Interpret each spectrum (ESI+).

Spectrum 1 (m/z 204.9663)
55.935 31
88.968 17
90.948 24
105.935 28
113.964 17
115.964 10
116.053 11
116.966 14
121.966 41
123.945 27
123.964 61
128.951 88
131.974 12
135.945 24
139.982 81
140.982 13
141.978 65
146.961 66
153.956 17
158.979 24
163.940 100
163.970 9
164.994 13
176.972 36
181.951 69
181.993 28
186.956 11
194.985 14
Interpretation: Reads as inorganic or metal-containing ion. Estimated probability 0.80. It comes off at 51 s.

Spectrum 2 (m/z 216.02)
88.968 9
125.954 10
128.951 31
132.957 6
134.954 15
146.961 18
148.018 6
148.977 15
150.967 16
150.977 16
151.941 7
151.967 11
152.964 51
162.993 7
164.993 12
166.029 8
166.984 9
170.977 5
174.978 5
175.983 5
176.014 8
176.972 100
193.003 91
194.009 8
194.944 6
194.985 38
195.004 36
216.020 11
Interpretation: Reads as inorganic or metal-containing ion. Estimated probability 0.80. It comes off at 39 s.

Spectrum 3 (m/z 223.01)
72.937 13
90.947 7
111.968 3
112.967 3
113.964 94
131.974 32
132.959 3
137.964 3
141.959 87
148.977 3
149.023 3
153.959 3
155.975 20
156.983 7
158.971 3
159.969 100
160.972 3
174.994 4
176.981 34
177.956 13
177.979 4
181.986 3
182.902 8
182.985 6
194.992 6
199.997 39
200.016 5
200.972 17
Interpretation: Reads as inorganic or metal-containing ion. Estimated probability 0.80. It comes off at 48 s.

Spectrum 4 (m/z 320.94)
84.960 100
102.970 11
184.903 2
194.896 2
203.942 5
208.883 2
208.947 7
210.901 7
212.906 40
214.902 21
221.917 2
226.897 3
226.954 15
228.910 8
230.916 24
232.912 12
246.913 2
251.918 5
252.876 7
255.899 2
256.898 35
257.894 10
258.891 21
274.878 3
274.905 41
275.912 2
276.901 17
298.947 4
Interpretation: Reads as inorganic or metal-containing ion. Estimated probability 0.80. It comes off at 38 s.

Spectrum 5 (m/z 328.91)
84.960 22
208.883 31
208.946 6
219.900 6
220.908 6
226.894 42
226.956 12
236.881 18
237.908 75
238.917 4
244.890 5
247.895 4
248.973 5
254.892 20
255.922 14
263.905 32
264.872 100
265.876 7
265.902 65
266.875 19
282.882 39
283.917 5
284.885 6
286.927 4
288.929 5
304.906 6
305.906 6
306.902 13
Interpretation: Reads as inorganic or metal-containing ion. Estimated probability 0.80. It comes off at 47 s.

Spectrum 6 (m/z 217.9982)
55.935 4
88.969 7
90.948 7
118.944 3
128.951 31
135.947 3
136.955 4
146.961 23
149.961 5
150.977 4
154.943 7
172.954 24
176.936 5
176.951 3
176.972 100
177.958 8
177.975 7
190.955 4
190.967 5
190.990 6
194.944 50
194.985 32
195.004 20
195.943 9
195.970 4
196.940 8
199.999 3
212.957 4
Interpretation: Reads as inorganic or metal-containing ion. Estimated probability 0.80. It comes off at 50 s.

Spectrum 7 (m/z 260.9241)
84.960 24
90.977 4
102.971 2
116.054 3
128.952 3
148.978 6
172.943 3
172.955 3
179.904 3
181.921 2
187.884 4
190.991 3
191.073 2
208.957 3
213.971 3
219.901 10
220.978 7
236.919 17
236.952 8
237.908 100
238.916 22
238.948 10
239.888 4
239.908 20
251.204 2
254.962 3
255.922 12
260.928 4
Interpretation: Reads as inorganic or metal-containing ion. Estimated probability 0.80. It comes off at 41 s.

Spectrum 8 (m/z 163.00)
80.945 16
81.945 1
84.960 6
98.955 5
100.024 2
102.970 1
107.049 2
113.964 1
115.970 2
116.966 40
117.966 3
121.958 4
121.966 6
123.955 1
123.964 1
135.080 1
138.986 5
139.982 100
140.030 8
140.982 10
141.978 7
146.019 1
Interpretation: Reads as inorganic or metal-containing ion. Estimated probability 0.80. It comes off at 51 s.

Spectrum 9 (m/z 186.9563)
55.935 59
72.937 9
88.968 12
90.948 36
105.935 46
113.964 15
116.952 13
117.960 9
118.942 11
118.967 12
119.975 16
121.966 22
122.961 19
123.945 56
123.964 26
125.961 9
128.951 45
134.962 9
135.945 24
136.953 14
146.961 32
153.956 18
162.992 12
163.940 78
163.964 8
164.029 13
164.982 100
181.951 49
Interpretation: Reads as inorganic or metal-containing ion. Estimated probability 0.80. It comes off at 46 s.

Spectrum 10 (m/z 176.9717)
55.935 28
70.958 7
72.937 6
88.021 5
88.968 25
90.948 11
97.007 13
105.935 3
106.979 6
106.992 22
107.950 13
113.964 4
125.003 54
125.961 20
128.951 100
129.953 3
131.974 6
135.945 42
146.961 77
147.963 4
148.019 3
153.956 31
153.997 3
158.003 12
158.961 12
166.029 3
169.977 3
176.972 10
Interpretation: Reads as inorganic or metal-containing ion. Estimated probability 0.80. It comes off at 49 s.

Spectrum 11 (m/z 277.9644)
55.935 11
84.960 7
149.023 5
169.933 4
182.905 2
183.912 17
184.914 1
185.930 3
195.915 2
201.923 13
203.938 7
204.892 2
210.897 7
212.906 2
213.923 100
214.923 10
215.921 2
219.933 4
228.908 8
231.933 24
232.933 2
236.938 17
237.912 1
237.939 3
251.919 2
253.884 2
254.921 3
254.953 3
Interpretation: Reads as inorganic or metal-containing ion. Estimated probability 0.80. It comes off at 44 s.

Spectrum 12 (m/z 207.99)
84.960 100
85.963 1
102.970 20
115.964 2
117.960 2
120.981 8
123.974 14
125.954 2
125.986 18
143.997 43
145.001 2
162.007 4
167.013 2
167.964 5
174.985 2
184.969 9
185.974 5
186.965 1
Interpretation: Reads as inorganic or metal-containing ion. Estimated probability 0.80. It comes off at 39 s.

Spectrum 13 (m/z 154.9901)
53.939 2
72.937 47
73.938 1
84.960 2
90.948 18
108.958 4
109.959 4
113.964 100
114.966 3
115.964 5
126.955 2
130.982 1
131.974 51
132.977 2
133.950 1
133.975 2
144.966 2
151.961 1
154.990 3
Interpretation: Reads as inorganic or metal-containing ion. Estimated probability 0.80. It comes off at 46 s.

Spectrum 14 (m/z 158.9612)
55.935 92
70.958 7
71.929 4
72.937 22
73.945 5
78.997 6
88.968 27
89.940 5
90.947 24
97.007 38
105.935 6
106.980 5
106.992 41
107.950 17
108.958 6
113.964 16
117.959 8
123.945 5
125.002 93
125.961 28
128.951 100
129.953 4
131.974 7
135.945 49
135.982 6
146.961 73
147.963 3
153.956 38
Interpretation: Reads as inorganic or metal-containing ion. Estimated probability 0.80. It comes off at 40 s.

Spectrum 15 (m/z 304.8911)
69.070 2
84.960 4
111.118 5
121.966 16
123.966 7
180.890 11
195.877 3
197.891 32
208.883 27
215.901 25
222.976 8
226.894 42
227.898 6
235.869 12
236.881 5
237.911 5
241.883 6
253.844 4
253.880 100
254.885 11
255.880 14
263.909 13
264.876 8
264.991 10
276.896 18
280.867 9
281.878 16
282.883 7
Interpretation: Reads as inorganic or metal-containing ion. Estimated probability 0.80. It comes off at 50 s.

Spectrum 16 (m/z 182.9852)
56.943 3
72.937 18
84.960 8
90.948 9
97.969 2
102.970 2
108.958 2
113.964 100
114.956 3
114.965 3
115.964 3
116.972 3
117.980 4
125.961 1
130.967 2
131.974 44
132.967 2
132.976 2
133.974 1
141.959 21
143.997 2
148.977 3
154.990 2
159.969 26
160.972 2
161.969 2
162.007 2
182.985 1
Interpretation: Reads as inorganic or metal-containing ion. Estimated probability 0.80. It comes off at 45 s.

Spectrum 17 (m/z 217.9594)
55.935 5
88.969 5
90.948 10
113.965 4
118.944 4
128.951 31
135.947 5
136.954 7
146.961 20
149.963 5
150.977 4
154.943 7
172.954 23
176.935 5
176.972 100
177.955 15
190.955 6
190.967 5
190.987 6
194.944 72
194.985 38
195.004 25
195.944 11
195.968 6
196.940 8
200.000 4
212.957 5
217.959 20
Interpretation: Reads as inorganic or metal-containing ion. Estimated probability 0.80. It comes off at 52 s.

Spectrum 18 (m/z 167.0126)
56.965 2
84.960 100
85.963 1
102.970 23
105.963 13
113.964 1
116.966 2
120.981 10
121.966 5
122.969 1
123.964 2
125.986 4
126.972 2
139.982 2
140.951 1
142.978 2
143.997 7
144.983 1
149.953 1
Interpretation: Reads as inorganic or metal-containing ion. Estimated probability 0.80. It comes off at 48 s.

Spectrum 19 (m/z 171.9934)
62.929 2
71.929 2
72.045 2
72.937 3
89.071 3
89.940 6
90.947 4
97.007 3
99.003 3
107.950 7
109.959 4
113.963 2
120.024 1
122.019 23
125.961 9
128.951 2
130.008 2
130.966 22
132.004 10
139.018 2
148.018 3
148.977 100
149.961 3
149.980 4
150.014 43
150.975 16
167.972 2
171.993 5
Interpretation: Reads as inorganic or metal-containing ion. A better scan would help confirm this. Estimated probability 0.78. It comes off at 47 s.

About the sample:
Instrument: Q Exactive
Preparation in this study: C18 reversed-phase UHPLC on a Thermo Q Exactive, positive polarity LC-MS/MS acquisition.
Run type: pooled QC
Method: C18 RP-UHPLC, positive mode, Q Exactive
Data set: ONR HumanStudy
